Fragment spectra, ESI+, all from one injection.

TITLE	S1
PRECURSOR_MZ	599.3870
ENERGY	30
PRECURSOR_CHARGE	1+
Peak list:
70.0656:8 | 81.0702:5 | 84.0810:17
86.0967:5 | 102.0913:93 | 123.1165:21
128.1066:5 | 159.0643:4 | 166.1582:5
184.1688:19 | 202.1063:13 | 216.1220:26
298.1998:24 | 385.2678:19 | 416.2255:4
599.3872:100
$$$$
Formula candidates: C31H55N2O9+ (score 0.58, explains 88%). Fragments with one fitting formula: 166.1582 C11H20N+, 128.1066 C7H14NO+, 123.1165 C9H15+, 102.0913 C5H12NO+, 86.0967 C5H12N+, 84.0810 C5H10N+, 81.0702 C6H9+, 70.0656 C4H8N+. Possible markers: 84.0810 (lysine or pipecolate immonium). It comes off at 8.3 min.

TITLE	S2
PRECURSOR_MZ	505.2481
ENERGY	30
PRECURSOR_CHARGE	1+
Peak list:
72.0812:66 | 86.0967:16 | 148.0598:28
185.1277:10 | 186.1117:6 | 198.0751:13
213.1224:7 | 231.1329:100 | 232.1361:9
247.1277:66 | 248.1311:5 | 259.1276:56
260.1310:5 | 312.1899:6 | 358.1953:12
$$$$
Formula candidates: C21H37N4O10+ (score 0.22, explains 91%). Fragments with one fitting formula: 86.0967 C5H12N+, 72.0812 C4H10N+. Possible markers: 86.0967 (leucine or isoleucine immonium). It comes off at 8.3 min.

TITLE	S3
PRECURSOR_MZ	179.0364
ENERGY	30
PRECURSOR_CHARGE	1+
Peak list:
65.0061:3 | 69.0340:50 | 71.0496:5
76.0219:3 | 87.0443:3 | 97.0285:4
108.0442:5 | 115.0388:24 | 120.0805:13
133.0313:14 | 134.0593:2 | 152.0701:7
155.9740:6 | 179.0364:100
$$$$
Formula candidates: C6H11O4S+ (score 0.95, explains 52%). Assuming C6H11O4S+: assigned ions: 133.0313 C5H9O2S+, 115.0388 C5H7O3+, 97.0285 C5H5O2+, 87.0443 C4H7O2+, 71.0496 C4H7O+, 69.0340 C4H5O+. Precursor loses CH2O2 to 133.0313. It comes off at 8.3 min.

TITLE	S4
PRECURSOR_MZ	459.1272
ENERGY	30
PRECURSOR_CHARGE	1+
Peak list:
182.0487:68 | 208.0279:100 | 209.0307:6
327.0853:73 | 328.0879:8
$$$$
Likely CSc1nc(NC(=O)NC(C(=O)O)C(C)O)c2ncn(C3OC(CO)C(O)C3O)c2n1 (C16H22N6O8S, [M+H]+). It comes off at 8.3 min.
Structure candidates for C16H22N6O8S [M+H]+, most likely first: CSc1nc(NC(=O)NC(C(=O)O)C(C)O)c2ncn(C3OC(CO)C(O)C3O)c2n1 74%; something else 26%

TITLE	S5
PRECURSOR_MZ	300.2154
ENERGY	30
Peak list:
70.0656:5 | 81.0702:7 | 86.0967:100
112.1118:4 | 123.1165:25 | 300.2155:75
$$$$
Likely formula C16H29NO4 ([M+H]+, ion C16H30NO4+). It comes off at 8.4 min.
Structure candidates for C16H29NO4 [M+H]+, most likely first: CCN1C(C)(C)CC(OC(=O)CCC(=O)OC)CC1(C)C 31%; CCN1C(C)(C)CC(OC(=O)CCCC(=O)O)CC1(C)C (in silico) 10%; something else 59%

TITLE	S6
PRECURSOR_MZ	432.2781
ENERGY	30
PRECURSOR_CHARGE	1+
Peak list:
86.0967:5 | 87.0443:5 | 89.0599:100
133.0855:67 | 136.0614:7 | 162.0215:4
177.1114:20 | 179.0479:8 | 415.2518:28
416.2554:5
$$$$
Likely Nonaethylene glycol, OCCOCCOCCOCCOCCOCCOCCOCCOCCO (C18H38O10, [M+NH4]+). It comes off at 8.5 min.
Structure candidates for C18H38O10 [M+NH4]+, most likely first: Nonaethylene glycol, OCCOCCOCCOCCOCCOCCOCCOCCOCCO 86%; something else 14%

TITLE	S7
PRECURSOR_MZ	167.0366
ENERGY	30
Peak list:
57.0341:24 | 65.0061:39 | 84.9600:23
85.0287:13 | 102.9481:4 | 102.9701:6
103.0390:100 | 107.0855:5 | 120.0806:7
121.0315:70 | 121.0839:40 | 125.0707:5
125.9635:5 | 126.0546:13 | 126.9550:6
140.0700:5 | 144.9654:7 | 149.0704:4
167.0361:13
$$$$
Likely formula C5H10O4S ([M+H]+, ion C5H11O4S+). It comes off at 8.5 min.
Structure candidates for C5H10O4S [M+H]+, most likely first: 2-hydroxy-4-methylsulfinylbutanoic acid, CS(=O)CCC(O)C(=O)O 26%; something else 74%

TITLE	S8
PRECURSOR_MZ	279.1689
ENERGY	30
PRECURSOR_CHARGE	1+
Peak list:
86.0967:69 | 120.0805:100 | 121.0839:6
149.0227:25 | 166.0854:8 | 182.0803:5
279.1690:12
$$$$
[M+H]+ of C15H22N2O3; a weak lead is H-Ile-Phe, CCC(C)C(N)C(=O)NC(Cc1ccccc1)C(=O)O or something close to it. Class: Carboxylic acids and derivatives. It comes off at 8.5 min.
Structure candidates for C15H22N2O3 [M+H]+, most likely first: H-Leu-Phe-OH, CC(C)CC(N)C(=O)NC(Cc1ccccc1)C(=O)O 12%; H-Phe-Leu-OH, CC(C)CC(NC(=O)C(N)Cc1ccccc1)C(=O)O 6%; H-Ile-Phe, CCC(C)C(N)C(=O)NC(Cc1ccccc1)C(=O)O 5%; Phenylalanylisoleucine, CCC(C)C(NC(=O)C(N)Cc1ccccc1)C(=O)O 3%; something else 74%

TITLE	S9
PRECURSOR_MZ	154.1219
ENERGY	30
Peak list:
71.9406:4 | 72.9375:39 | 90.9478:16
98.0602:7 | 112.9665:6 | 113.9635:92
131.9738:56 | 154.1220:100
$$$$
Ion formula C9H16NO+; adduct and structure open. Some main peaks are unassigned, so the spectrum may be mixed. It comes off at 8.5 min.

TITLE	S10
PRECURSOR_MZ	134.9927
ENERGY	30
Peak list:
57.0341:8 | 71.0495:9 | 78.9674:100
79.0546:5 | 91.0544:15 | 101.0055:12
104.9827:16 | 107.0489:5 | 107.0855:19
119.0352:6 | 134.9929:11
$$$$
Formula candidates: C4H7OS2+ (score 0.62, explains 45%). Precursor loses CH2O to 104.9827, H2S to 101.0055. It comes off at 8.6 min.

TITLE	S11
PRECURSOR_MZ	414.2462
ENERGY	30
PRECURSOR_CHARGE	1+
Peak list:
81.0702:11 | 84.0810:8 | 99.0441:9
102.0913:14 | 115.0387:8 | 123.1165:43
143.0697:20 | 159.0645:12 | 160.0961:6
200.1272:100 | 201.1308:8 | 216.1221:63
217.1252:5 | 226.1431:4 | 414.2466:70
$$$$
Ion formula probably C21H36NO7+. It comes off at 8.7 min.

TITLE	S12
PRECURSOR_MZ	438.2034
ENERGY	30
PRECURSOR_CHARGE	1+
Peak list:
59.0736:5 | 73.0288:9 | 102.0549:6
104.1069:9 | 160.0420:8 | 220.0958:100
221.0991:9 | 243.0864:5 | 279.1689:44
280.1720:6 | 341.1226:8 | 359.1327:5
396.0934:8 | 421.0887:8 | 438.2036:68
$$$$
Formula candidates: C21H32N3O5S+ (score 0.25, explains 65%). Fragments with one fitting formula: 104.1069 C5H14NO+, 102.0549 C4H8NO2+, 73.0288 C3H5O2+. It comes off at 8.7 min.

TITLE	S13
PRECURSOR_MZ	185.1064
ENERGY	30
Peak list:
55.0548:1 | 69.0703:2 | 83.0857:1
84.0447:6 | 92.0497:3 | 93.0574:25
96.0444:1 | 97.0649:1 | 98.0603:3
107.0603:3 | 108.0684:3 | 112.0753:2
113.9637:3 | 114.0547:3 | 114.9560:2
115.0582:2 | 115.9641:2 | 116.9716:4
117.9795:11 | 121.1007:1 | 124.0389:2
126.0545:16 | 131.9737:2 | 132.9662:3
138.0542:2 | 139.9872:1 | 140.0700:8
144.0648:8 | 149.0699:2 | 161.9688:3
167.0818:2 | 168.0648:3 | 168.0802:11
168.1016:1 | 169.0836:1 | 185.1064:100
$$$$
Peaks explained: 168.0802 C12H10N+, 107.0603 C6H7N2+, 92.0497 C6H6N+, 69.0703 C5H9+, 55.0548 C4H7+. Ion formula C12H13N2+; adduct and structure open. It comes off at 8.8 min.

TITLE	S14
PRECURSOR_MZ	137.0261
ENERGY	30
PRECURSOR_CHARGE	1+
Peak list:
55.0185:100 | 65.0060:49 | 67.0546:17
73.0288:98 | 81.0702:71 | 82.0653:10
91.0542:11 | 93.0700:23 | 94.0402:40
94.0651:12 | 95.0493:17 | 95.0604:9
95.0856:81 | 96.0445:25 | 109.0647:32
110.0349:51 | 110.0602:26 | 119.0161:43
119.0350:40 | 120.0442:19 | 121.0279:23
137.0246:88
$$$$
Tentatively 3-methylsulfinylpropanoic acid, C[S+]([O-])CCC(=O)O (C4H8O3S, [M+H]+). The spectrum may be mixed. It comes off at 8.8 min.

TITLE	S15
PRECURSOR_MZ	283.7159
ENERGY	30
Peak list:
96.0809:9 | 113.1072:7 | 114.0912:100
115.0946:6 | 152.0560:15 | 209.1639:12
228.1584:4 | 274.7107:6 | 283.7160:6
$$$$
Not annotated. It comes off at 8.8 min.

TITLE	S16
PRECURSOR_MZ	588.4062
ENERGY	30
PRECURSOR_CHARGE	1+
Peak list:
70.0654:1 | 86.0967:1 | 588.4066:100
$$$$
Tentatively O=C1CCCCCNC(=O)CCCCCNC(=O)CCCCCNC(=O)CCCCCNC(=O)CCCCCN1 (C30H55N5O5, [M+Na]+). Another ion of the same compound would help confirm this. It comes off at 8.8 min.

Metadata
Source: Homo sapiens
Sample metadata: strain: RKO; time: 72 h pyruvate deprivation; genotype: SIRT3 knockdown (shSIRT3); method: positive mode, HSS T3 reversed phase; material: colorectal cancer cells; treatment: nicotinamide 10 mM for 6 h, then pyruvate deprivation
Project: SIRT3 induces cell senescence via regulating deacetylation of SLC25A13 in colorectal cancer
